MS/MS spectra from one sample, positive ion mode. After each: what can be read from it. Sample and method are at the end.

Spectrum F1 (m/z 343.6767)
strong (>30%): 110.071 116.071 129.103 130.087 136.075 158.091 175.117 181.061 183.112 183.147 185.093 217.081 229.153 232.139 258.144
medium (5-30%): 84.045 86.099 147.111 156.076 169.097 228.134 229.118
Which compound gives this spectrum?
Small ions: 130.087 C6H12NO2+, 129.103 C6H13N2O+, 116.071 C5H10NO2+, 110.071 C5H8N3+, 84.045 C4H6NO+. Commonly read as 110.071 (histidine immonium), 84.045 (glutamate or glutamine fragment), though other structures fit. RT = 2.6 min

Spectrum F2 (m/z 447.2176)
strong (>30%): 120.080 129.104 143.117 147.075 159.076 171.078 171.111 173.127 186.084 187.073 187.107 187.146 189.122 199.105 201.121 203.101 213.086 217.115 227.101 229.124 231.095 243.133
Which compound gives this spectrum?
Small ions: 159.076 C6H11N2O3+, 120.080 C8H10N+. Commonly read as 120.080 (phenylalanine immonium), though other structures fit. RT = 2.7 min

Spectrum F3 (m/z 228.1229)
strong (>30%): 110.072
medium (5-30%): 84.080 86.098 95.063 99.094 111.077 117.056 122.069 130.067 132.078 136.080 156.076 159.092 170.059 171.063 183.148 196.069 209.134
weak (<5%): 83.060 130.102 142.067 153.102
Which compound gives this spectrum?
Small ions: 159.092 C10H11N2+, 156.076 C6H10N3O2+, 84.080 C5H10N+. Formula candidates: C12H14N5+, score 0.27; C11H18NO4+, score 0.10. RT = 2.7 min

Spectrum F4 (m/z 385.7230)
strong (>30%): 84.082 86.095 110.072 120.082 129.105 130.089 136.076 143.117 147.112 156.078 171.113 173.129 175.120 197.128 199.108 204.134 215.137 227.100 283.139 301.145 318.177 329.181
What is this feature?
Small ions: 147.112 C6H15N2O2+, 136.076 C8H10NO+. Commonly read as 136.076 (tyrosine immonium), though other structures fit. RT = 3.0 min

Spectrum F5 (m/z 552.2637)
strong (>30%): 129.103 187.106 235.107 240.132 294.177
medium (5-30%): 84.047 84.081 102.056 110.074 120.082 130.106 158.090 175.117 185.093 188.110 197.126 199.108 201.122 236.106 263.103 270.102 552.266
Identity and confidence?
Tentative composition C23H39N5NaO9+. Another ion of the same compound would help confirm this. (p = 0.52). RT = 3.0 min.
Annotated peaks: 84.081 = C5H10N+ | 102.056 = C4H8NO2+ | 129.103 = C6H13N2O+ | 158.090 = C4H13N3NaO2+ | 199.108 = C9H15N2O3+ | 201.122 = C9H17N2O3+ | 235.107 = C12H15N2O3+ | 236.106 = C16H14NO+ | 240.132 = C9H19N3NaO3+ | 552.266 = precursor

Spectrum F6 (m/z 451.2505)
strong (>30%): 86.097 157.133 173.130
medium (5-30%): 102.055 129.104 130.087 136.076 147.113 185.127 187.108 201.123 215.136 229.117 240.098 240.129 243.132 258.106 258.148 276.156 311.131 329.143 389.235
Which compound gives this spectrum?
Small ions: 102.055 C4H8NO2+, 86.097 C5H12N+. Commonly read as 86.097 (leucine or isoleucine immonium), though other structures fit. RT = 3.0 min

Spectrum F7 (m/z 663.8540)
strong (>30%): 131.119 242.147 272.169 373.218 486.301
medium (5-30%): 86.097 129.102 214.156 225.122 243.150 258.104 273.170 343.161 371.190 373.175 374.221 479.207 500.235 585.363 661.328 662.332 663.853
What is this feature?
Small ions: 131.119 C6H15N2O+, 86.097 C5H12N+. RT = 3.0 min

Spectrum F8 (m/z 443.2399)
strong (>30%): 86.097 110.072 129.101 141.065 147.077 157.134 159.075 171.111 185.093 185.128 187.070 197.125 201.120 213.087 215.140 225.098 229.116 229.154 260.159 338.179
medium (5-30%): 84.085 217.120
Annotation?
Small ions: 157.134 C8H17N2O+, 86.097 C5H12N+. Commonly read as 86.097 (leucine or isoleucine immonium), though other structures fit. RT = 3.0 min

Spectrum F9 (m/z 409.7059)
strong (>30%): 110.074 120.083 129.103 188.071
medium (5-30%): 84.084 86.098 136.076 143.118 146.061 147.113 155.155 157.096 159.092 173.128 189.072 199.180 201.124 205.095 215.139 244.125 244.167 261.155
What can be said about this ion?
Small ions: 155.155 C9H19N2+, 136.076 C8H10NO+, 129.103 C6H13N2O+. Commonly read as 136.076 (tyrosine immonium), though other structures fit. RT = 3.3 min

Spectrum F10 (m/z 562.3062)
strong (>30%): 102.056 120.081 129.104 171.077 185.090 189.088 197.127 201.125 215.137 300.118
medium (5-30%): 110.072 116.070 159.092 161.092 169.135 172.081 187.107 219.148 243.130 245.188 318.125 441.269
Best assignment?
Tentative composition C24H44N5O10+. (p = 0.72). RT = 3.5 min.
Annotated peaks: 110.072 = C5H8N3+ | 116.070 = C5H10NO2+ | 120.081 = C8H10N+ | 159.092 = C10H11N2+ | 161.092 = C6H13N2O3+ | 169.135 = C9H17N2O+ | 171.077 = C7H11N2O3+ | 185.090 = C6H11N5O2+• | 187.107 = C8H15N2O3+ | 189.088 = C10H11N3O+• | 197.127 = C8H15N5O+• | 201.125 = C12H15N3+• | 243.130 = C6H19N4O6+ | 245.188 = C15H23N3+• | 300.118 = C12H18N3O6+ | 318.125 = C7H20N5O9+

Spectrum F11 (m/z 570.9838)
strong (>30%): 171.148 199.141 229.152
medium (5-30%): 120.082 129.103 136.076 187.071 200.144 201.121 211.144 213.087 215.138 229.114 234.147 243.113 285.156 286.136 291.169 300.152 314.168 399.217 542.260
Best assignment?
Small ions: 136.076 C8H10NO+, 129.103 C6H13N2O+, 120.082 C8H10N+. Commonly read as 136.076 (tyrosine immonium), though other structures fit. RT = 3.5 min

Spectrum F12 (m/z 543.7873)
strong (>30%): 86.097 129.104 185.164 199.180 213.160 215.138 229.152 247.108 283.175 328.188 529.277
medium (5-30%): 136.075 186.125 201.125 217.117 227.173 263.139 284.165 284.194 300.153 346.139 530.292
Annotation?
Small ions: 86.097 C5H12N+. Commonly read as 86.097 (leucine or isoleucine immonium), though other structures fit. RT = 3.5 min

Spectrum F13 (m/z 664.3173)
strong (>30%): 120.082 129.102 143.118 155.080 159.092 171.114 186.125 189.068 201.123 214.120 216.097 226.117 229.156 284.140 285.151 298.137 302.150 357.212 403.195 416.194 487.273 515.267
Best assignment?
Small ions: 143.118 C7H15N2O+. RT = 3.7 min

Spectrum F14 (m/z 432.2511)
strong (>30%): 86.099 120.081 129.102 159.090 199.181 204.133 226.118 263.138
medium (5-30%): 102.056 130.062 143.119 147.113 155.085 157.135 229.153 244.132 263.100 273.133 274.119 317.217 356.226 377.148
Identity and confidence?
Small ions: 155.085 C12H11+, 120.081 C8H10N+. Commonly read as 120.081 (phenylalanine immonium), though other structures fit. RT = 3.8 min

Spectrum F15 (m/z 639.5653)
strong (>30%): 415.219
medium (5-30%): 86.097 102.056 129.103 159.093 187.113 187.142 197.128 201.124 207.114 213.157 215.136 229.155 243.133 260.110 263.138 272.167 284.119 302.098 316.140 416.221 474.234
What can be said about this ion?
Small ions: 129.103 C6H13N2O+, 102.056 C4H8NO2+, 86.097 C5H12N+. RT = 3.8 min

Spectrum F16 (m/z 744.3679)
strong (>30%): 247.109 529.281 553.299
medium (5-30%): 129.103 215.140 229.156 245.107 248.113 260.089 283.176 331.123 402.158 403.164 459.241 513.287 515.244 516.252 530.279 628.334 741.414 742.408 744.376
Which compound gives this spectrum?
Small ions: 129.103 C6H13N2O+. RT = 3.8 min

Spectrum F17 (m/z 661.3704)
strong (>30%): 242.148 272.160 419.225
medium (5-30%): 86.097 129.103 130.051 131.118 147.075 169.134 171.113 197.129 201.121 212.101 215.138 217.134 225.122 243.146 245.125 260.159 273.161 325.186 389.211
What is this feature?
Small ions: 169.134 C9H17N2O+, 129.103 C6H13N2O+, 86.097 C5H12N+. RT = 3.8 min

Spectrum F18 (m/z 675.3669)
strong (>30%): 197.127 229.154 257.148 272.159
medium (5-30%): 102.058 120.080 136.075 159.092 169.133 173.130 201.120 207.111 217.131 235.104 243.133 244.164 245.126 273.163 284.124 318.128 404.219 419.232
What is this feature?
Small ions: 120.080 C8H10N+. Commonly read as 120.080 (phenylalanine immonium), though other structures fit. RT = 4.0 min

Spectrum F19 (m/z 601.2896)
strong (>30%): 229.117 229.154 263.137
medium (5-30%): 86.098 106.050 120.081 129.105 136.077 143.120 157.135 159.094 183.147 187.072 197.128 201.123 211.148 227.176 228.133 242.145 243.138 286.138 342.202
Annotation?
Small ions: 136.077 C8H10NO+, 120.081 C8H10N+, 106.050 C3H8NO3+. Commonly read as 120.081 (phenylalanine immonium), though other structures fit. RT = 4.0 min

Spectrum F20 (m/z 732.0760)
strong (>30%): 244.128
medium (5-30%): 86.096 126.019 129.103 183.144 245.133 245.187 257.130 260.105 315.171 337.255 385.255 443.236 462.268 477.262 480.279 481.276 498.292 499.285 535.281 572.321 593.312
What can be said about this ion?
Small ions: 126.019 C5H4NO3+, 86.096 C5H12N+. RT = 4.4 min

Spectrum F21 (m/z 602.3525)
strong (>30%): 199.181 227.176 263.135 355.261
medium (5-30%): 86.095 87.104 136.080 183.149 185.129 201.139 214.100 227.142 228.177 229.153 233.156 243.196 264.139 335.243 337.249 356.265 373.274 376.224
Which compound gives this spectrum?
Tentative composition C30H52NO11+. Another ion of the same compound would help confirm this. Some main peaks are unassigned, so the spectrum may be mixed. RT = 4.5 min

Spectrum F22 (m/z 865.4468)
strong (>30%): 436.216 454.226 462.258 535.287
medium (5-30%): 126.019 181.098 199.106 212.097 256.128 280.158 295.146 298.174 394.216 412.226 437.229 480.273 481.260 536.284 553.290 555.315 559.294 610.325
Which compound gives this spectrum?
Small ions: 126.019 C5H4NO3+. RT = 4.7 min

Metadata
Sample origin: Mus musculus
MS platform: maXis 4G
Study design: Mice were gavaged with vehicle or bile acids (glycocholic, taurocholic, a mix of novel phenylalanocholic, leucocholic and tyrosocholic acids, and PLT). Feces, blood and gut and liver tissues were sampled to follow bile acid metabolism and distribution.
Extract: methanol-water (7:3)
Treatment: glycocholic acid gavage
Material: jejunum
Project: Bile acids gavage experiment
Repository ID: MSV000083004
